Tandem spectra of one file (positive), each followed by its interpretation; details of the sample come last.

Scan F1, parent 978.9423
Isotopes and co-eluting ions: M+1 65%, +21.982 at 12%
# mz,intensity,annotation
81.0705,32,C6H9+
81.0765,16,
88.1125,100,
89.9551,17,
95.0861,24,C7H11+
102.1280,33,
151.0435,18,
239.8437,20,
434.6542,18,
870.0588,23,
Identity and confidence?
Ion formula probably C62H124NO6+. Class: Glycerolipids. Elutes at 1040 s. Energy setting: 40.

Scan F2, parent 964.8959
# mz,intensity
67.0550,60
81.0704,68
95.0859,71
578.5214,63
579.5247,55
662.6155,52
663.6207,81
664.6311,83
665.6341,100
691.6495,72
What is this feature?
By mass alone: 95.0859 C7H11+, 81.0704 C6H9+, 67.0550 C5H7+. The spectrum may be mixed. Elutes at 1040 s. Energy setting: 40.

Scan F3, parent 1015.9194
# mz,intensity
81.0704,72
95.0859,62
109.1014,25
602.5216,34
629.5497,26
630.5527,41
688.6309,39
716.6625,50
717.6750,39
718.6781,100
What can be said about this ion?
By mass alone: 109.1014 C8H13+, 95.0859 C7H11+, 81.0704 C6H9+. The spectrum may be mixed. Elutes at 1040 s. Energy setting: 40.

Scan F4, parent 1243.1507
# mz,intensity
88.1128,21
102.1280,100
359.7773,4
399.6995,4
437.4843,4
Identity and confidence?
By mass alone: 102.1280 C6H16N+, 88.1128 C5H14N+. Elutes at 1041 s. Energy setting: 40.

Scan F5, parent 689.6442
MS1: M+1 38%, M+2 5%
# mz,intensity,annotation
55.0552,26,C4H7+
57.0708,42,C4H9+
67.0551,31,C5H7+
69.0705,35,C5H9+
71.0862,24,C5H11+
81.0705,38,C6H9+
83.0860,21,C6H11+
95.0859,42,C7H11+
97.1015,18,C7H13+
689.6434,100,C45H85O4+ precursor
Which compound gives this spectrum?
Ion formula probably C45H85O4+. Elutes at 1041 s. Energy setting: 40.

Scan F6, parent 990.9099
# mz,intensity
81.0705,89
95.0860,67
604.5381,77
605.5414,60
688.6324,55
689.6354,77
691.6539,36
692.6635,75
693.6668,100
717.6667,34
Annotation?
By mass alone: 95.0860 C7H11+, 81.0705 C6H9+. The spectrum may be mixed. Elutes at 1042 s. Energy setting: 40.

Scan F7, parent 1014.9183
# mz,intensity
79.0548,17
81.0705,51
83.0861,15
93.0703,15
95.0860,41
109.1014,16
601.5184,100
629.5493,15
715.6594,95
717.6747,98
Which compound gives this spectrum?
By mass alone: 109.1014 C8H13+, 95.0860 C7H11+, 93.0703 C7H9+, 83.0861 C6H11+, 81.0705 C6H9+, 79.0548 C6H7+. The spectrum may be mixed. Elutes at 1043 s. Energy setting: 40.

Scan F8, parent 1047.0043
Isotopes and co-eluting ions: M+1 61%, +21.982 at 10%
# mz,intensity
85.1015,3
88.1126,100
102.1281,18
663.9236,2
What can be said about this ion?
By mass alone: 102.1281 C6H16N+, 88.1126 C5H14N+. Elutes at 1044 s. Energy setting: 40.

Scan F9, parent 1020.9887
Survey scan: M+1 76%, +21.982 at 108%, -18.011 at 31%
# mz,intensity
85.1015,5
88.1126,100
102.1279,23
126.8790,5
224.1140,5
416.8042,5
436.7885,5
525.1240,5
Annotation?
By mass alone: 102.1279 C6H16N+, 88.1126 C5H14N+. Elutes at 1044 s. Energy setting: 40.

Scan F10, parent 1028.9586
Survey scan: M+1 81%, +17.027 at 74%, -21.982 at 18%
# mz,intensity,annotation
81.0706,71,C6H9+
83.0862,31,C6H11+
95.0860,65,C7H11+
109.1017,29,C8H13+
575.5023,35,C37H67O4+
603.5355,43,C39H71O4+
727.6617,26,C48H87O4+
729.6750,87,C48H89O4+
731.6901,100,C48H91O4+
755.6914,28,C50H91O4+
Identity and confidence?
Ion formula probably C66H126NO6+. Elutes at 1045 s. Energy setting: 40.

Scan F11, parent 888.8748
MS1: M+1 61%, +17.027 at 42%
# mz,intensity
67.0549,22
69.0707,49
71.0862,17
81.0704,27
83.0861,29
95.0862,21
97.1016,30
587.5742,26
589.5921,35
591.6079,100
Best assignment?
By mass alone: 97.1016 C7H13+, 95.0862 C7H11+, 83.0861 C6H11+, 81.0704 C6H9+, 71.0862 C5H11+, 69.0707 C5H9+, 67.0549 C5H7+. Elutes at 1046 s. Energy setting: 40.

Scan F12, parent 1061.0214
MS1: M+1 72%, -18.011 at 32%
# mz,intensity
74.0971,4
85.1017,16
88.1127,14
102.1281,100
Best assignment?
By mass alone: 102.1281 C6H16N+, 88.1127 C5H14N+, 85.1017 C6H13+. Elutes at 1048 s. Energy setting: 40.

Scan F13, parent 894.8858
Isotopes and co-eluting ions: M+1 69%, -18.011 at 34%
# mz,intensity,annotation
67.0548,8,C5H7+
71.0862,41,C5H11+
81.0705,7,C6H9+
85.1017,26,C6H13+
88.1126,19,
95.0861,8,C7H11+
264.2681,21,C18H34N+
579.5322,12,
593.5869,45,C39H77O3+
621.6172,100,C41H81O3+
Identity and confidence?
Ion formula probably C57H116NO5+. Class: Glycerolipids. Elutes at 1048 s. Energy setting: 40.

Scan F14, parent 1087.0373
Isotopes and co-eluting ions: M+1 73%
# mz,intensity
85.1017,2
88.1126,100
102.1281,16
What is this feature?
By mass alone: 102.1281 C6H16N+, 88.1126 C5H14N+. Elutes at 1049 s. Energy setting: 40.

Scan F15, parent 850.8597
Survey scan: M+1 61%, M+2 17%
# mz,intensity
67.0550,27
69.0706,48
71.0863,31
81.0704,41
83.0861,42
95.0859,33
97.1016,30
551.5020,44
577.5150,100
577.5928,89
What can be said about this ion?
By mass alone: 97.1016 C7H13+, 95.0859 C7H11+, 83.0861 C6H11+, 81.0704 C6H9+, 71.0863 C5H11+, 69.0706 C5H9+, 67.0550 C5H7+. Elutes at 1050 s. Energy setting: 40.

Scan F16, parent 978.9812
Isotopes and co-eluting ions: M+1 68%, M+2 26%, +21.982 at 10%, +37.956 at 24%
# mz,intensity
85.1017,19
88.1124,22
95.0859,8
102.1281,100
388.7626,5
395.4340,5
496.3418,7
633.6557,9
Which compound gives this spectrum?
By mass alone: 102.1281 C6H16N+, 95.0859 C7H11+, 88.1124 C5H14N+, 85.1017 C6H13+. Elutes at 1050 s. Energy setting: 40.

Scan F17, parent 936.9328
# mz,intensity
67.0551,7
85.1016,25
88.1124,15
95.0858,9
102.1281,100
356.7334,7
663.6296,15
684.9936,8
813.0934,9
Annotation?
By mass alone: 102.1281 C6H16N+, 95.0858 C7H11+, 88.1124 C5H14N+, 85.1016 C6H13+, 67.0551 C5H7+. The spectrum may be mixed. Elutes at 1051 s. Energy setting: 40.

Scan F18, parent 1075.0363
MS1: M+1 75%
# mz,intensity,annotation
85.1017,18,C6H13+
102.1281,100,
Identity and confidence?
Ion formula probably C69H136NO6+. Elutes at 1051 s. Energy setting: 40.

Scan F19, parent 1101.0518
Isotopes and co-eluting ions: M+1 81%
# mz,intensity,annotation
85.1017,17,C6H13+
102.1281,100,
Identity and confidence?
Ion formula probably C71H138NO6+. Class: Glycerolipids. Elutes at 1051 s. Energy setting: 40.

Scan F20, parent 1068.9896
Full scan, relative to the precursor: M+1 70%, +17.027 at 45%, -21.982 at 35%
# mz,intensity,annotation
79.0550,21,C6H7+
81.0705,57,C6H9+
83.0861,19,C6H11+
93.0704,16,C7H9+
95.0860,43,C7H11+
97.1014,15,C7H13+
109.1014,18,C8H13+
601.5184,85,C39H69O4+
769.7054,90,C51H93O4+
771.7211,100,C51H95O4+
Best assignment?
Ion formula probably C69H130NO6+. Elutes at 1051 s. Energy setting: 40.

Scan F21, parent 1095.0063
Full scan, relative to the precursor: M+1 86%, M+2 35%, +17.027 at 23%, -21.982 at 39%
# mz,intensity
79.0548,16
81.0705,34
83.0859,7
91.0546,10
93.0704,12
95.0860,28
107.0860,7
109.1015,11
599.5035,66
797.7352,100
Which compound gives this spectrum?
Ion formula C71H132NO6+; adduct and structure open. Elutes at 1053 s. Energy setting: 40.

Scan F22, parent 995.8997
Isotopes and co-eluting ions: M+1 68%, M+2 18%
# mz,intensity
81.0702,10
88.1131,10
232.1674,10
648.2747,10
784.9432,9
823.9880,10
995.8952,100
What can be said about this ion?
Ion formula C63H120NaO6+; adduct and structure open. This ion alone may not settle the call. Elutes at 1055 s. Energy setting: 40.

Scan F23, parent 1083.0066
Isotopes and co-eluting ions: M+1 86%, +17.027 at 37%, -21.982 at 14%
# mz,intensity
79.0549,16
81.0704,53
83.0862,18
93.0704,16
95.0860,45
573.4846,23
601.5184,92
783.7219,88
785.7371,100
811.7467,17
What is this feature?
By mass alone: 95.0860 C7H11+, 93.0704 C7H9+, 83.0862 C6H11+, 81.0704 C6H9+, 79.0549 C6H7+. Elutes at 1058 s. Energy setting: 40.

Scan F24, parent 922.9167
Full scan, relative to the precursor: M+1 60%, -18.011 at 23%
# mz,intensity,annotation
71.0863,40,C5H11+
81.0704,9,C6H9+
85.1016,27,C6H13+
88.1126,64,
95.0859,12,C7H11+
102.1279,8,
551.5071,9,
593.5880,12,C39H77O3+
621.6196,42,C41H81O3+
649.6481,100,C43H85O3+
Which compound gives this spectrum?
Ion formula probably C59H120NO5+. Elutes at 1061 s. Energy setting: 40.

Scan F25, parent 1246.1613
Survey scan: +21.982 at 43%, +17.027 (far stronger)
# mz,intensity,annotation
93.0704,31,C7H9+
95.0859,69,C7H11+
105.0702,25,C8H9+
107.0858,44,C8H11+
109.1015,48,C8H13+
119.0857,24,C9H11+
121.1012,32,C9H13+
123.1167,24,C9H15+
149.1321,29,C11H17+
1246.1592,100,C90H149O+ precursor
What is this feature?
C90H149O+; most likely C90H148O as [M+H]+. No structure assigned. Elutes at 1062 s. Energy setting: 40.
Possible structures for C90H148O [M+H]+ (probability): 0.47 Dolichol-18, CC(C)=CCCC(C)=CCCC(C)=CCCC(C)=CCCC(C)=CCCC(C)=CCCC(C)=CCCC(C)=CCCC(C)=CCCC(C)=CCCC(C)=CCCC(C)=CCCC(C)=CCCC(C)=CCCC(C)=CCCC(C)=CCCC(C)=CCCC(C)CCO | 0.53 none of these

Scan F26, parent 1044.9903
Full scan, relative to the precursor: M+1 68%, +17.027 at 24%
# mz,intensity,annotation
79.0548,14,C6H7+
81.0705,52,C6H9+
95.0860,47,C7H11+
109.1014,19,C8H13+
575.5025,76,C37H67O4+
603.5352,37,C39H71O4+
743.6894,24,C49H91O4+
745.7060,30,C49H93O4+
747.7214,100,C49H95O4+
771.7213,69,C51H95O4+
What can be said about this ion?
C67H130NO6+; most likely C67H126O6 as [M+NH4]+. No structure assigned. Class: Glycerolipids. Elutes at 1065 s. Energy setting: 40.

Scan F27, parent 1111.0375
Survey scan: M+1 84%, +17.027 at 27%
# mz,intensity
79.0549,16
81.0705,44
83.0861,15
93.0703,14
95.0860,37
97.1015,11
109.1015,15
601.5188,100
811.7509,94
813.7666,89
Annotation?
Ion formula C72H136NO6+; adduct and structure open. Elutes at 1068 s. Energy setting: 40.

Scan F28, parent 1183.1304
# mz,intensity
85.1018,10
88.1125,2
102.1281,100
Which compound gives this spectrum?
By mass alone: 102.1281 C6H16N+, 85.1018 C6H13+. Elutes at 1074 s. Energy setting: 40.

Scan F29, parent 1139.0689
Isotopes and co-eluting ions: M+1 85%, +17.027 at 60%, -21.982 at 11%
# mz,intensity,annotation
79.0548,15,C6H7+
81.0705,46,C6H9+
83.0861,16,C6H11+
93.0704,15,C7H9+
95.0859,44,C7H11+
97.1015,14,C7H13+
109.1014,15,C8H13+
601.5181,100,
839.7800,84,C55H101NO4+•
841.7971,90,
What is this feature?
Ion formula probably C74H140NO6+. Elutes at 1078 s. Energy setting: 40.

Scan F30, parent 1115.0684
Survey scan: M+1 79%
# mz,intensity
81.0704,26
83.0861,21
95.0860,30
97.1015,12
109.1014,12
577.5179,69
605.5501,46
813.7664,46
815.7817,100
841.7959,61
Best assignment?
Ion formula C72H140NO6+; adduct and structure open. Elutes at 1088 s. Energy setting: 40.

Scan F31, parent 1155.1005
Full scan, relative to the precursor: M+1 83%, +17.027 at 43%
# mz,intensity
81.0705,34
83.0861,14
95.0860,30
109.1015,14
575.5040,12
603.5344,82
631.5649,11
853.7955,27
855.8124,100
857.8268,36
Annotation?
Ion formula C75H144NO6+; adduct and structure open. Elutes at 1092 s. Energy setting: 40.

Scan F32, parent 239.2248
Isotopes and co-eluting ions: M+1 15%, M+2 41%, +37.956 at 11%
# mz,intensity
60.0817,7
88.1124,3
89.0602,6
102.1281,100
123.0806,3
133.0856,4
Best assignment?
By mass alone: 102.1281 C6H16N+, 60.0817 C3H10N+. Elutes at 1106 s. Energy setting: 40.

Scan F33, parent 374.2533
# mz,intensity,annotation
58.0661,31,C3H8N+
60.0816,27,C3H10N+
74.0970,13,C4H12N+
88.1126,100,C5H14N+
91.0547,17,C7H7+
102.1281,32,C6H16N+
105.0703,20,C8H9+
119.0858,10,C9H11+
133.0648,41,C9H9O+
240.2682,11,C16H34N+
Which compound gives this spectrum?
Ion formula probably C19H36NO6+. The spectrum may be mixed. Elutes at 1130 s. Energy setting: 40.

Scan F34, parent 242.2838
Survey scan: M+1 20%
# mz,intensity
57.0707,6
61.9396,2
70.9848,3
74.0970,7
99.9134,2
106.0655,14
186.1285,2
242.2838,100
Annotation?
Ion formula C16H36N+; adduct and structure open. Elutes at 1140 s. Energy setting: 40.

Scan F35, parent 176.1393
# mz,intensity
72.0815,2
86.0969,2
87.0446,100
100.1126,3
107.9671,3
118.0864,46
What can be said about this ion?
Formula candidates: C7H18N3O2+ (score 0.78, explains 88%). The first would be C7H17N3O2 as [M+H]+. If C7H18N3O2+: peaks explained: 118.0864 C5H12NO2+, 87.0446 C4H7O2+. The spectrum may be mixed. Elutes at 1140 s. Energy setting: 40.

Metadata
Organism: Mus musculus
Acquired on: Thermo Q Exactive Plus Orbitrap
This injection: genotype: Fgf21 floxed control (wild type); treatment: sham surgery (control); time: 2 weeks post-surgery; material: heart; method: positive ion mode, reversed phase C18; sample source: Heart
Dataset: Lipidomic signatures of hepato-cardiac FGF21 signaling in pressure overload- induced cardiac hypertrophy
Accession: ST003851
